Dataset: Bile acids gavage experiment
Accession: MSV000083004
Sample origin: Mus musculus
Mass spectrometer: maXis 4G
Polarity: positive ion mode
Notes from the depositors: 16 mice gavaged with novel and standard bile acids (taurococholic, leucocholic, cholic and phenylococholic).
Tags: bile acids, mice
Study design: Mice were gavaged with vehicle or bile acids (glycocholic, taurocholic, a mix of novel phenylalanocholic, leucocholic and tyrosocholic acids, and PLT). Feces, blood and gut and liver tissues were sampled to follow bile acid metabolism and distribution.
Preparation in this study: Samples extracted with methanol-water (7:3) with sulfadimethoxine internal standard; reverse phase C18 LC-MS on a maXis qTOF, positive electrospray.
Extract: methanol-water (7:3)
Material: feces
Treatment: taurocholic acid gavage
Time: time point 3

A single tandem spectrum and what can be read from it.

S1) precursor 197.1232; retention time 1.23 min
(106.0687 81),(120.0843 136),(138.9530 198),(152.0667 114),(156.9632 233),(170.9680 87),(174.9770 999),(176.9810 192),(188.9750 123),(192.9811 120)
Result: Losses from the precursor: C2H7N to 152.0667. No formula scored well. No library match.
